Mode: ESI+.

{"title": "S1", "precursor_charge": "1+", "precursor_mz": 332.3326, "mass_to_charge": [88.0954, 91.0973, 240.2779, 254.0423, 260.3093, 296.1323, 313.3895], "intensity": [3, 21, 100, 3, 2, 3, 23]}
The ion is C23H42N+. A better scan would help confirm this. Much of the strong signal is not assigned to this ion. It comes off at 9.0 min.

{"title": "S2", "precursor_charge": "1+", "precursor_mz": 468.1466, "mass_to_charge": [105.0703, 167.9940, 223.1117, 260.0196, 273.1646, 301.1598, 364.0836, 390.0985, 468.1465], "intensity": [100, 4, 2, 3, 3, 24, 47, 7, 91], "ion": ["C8H9+", "C7H6NS2+", "", "", "", "C22H21O+", "C21H18NOS2+", "C23H20NOS2+ (loss of C6H6)", "C29H26NOS2+ precursor"]}
Ion formula probably C29H26NOS2+. It comes off at 9.1 min.

{"title": "S3", "precursor_charge": "1+", "precursor_mz": 301.1599, "mass_to_charge": [105.0704, 145.0653, 223.1129, 240.2335, 269.2684, 283.2833, 301.1605], "intensity": [13, 3, 64, 45, 6, 1, 100], "ion": ["C8H9+", "C10H9O+", "C16H15O+ (loss of C6H6)", "", "", "", "C22H21O+ precursor"]}
Ion formula probably C22H21O+. It comes off at 8.6 min.

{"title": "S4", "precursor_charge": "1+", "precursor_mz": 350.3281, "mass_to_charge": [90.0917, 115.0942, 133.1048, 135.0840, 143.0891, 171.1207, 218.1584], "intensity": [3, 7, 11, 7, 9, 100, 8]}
Ion formula probably C19H44NO4+. This ion alone may not settle the call. Much of the strong signal is not assigned to this ion. It comes off at 8.8 min.

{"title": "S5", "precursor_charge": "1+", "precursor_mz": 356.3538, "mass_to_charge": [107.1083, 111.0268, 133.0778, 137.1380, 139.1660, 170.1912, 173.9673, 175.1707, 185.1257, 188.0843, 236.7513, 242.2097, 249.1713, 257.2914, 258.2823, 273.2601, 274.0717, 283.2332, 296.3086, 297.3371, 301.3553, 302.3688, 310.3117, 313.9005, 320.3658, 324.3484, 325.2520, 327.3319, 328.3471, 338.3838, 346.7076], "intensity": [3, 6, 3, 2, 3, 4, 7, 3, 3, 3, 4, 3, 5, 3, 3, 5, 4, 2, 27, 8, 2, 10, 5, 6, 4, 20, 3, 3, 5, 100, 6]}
Ion formula probably C22H46NO2+. Much of the strong signal is not assigned to this ion. It comes off at 8.6 min.

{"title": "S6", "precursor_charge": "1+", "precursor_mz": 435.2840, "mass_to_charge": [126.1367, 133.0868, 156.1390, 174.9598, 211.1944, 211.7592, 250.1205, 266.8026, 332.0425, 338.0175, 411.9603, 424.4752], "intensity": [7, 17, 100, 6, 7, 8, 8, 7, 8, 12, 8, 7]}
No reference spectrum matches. No formula scored well. Fragments with one fitting formula: 156.1390 C9H18NO+, 133.0868 C6H13O3+. Possible markers: 133.0868 (polyethylene glycol unit). It comes off at 9.0 min.

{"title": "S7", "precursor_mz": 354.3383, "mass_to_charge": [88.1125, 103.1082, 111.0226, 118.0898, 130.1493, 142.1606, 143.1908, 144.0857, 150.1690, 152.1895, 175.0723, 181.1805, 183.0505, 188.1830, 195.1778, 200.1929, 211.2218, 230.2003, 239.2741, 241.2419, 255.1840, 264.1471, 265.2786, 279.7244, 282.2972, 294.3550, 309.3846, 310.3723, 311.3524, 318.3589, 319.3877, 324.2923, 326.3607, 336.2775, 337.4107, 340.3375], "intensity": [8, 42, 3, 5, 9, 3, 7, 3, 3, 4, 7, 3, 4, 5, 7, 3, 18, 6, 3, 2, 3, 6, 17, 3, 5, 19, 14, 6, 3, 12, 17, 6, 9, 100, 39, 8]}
Ion formula probably C22H44NO2+. Much of the strong signal is not assigned to this ion. It comes off at 8.5 min.

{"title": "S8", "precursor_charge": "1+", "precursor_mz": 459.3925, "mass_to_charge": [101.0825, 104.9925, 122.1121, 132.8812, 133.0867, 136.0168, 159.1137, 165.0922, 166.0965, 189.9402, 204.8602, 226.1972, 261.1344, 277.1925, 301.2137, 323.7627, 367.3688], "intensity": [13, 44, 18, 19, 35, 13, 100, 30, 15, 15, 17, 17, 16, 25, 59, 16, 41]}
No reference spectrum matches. No formula scored well. Fragments with one fitting formula: 165.0922 C10H13O2+, 159.1137 C7H15N2O2+, 133.0867 C6H13O3+, 101.0825 C3H9N4+. Possible markers: 133.0867 (polyethylene glycol unit). It comes off at 8.6 min.

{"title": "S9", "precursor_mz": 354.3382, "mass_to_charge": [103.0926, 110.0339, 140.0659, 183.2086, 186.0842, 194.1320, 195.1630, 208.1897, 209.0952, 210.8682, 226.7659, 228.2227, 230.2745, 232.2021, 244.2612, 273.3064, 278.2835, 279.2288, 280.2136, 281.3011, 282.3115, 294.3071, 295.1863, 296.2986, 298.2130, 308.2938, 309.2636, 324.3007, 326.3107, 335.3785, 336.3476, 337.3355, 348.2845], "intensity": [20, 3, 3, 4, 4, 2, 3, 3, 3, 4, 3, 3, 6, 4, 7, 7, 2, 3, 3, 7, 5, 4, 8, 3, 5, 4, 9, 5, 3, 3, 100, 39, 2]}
Ion formula probably C22H44NO2+. A better scan would help confirm this. Much of the strong signal is not assigned to this ion. It comes off at 9.1 min.

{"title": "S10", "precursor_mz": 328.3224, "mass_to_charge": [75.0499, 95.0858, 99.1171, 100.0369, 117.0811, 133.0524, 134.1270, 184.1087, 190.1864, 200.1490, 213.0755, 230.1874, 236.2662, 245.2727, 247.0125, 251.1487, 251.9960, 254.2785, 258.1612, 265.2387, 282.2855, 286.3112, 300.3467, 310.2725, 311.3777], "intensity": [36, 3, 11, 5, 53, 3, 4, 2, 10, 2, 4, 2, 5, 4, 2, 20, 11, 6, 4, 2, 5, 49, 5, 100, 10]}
Ion formula probably C20H42NO2+. Much of the strong signal is not assigned to this ion. It comes off at 8.5 min.

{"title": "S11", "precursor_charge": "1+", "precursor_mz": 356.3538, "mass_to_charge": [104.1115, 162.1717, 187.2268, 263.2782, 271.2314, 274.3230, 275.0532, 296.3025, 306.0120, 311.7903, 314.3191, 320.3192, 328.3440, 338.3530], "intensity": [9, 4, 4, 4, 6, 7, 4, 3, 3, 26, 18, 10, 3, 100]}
The ion is C22H46NO2+. Much of the strong signal is not assigned to this ion. It comes off at 9.1 min.

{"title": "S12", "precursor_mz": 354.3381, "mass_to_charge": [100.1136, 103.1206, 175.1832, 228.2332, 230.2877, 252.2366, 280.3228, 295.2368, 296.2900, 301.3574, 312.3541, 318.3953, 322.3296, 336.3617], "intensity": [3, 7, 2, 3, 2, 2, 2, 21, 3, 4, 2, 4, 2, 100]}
Ion formula probably C22H44NO2+. Much of the strong signal is not assigned to this ion. It comes off at 8.8 min.

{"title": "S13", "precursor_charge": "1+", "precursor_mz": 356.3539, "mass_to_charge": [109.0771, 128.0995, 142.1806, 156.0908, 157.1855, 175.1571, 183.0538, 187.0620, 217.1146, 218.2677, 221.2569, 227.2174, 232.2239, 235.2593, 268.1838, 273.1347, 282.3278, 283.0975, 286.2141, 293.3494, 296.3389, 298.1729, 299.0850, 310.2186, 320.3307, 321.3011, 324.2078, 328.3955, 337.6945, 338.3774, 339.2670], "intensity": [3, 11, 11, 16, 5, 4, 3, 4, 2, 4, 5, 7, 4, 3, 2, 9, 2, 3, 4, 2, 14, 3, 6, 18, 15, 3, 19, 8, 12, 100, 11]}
Ion formula probably C22H46NO2+. Much of the strong signal is not assigned to this ion. It comes off at 8.5 min.

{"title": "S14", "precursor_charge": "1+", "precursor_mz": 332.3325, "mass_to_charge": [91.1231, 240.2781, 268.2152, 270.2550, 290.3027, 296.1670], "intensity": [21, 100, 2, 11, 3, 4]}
Ion formula probably C23H42N+. Much of the strong signal is not assigned to this ion. It comes off at 8.8 min.

{"title": "S15", "precursor_charge": "1+", "precursor_mz": 339.2521, "mass_to_charge": [91.0548, 97.1019, 269.1929, 339.2520], "intensity": [1, 1, 1, 100], "ion": ["C7H7+", "C7H13+", "", "C18H36NaO4+ precursor"]}
Ion formula probably C18H36NaO4+. This ion alone may not settle the call. It comes off at 8.7 min.

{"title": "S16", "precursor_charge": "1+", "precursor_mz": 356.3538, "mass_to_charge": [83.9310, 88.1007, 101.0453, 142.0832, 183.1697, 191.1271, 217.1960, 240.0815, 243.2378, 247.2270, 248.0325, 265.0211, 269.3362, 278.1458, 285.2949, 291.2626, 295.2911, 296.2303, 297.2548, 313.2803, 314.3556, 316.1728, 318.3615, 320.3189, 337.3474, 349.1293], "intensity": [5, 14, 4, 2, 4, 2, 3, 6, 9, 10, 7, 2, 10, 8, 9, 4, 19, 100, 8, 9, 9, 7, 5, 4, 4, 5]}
Ion formula probably C22H46NO2+. Much of the strong signal is not assigned to this ion. It comes off at 8.9 min.

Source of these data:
Sample origin: Homo sapiens
Instrument: LTQ Orbitrap Velos
Study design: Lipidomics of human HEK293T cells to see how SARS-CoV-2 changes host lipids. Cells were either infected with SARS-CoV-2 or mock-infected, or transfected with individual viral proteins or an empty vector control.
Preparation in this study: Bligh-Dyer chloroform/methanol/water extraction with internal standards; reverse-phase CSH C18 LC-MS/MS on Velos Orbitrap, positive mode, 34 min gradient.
Time: 48 h
Treatment: GFP plasmid
Material: cells
Strain: HEK293T
Title: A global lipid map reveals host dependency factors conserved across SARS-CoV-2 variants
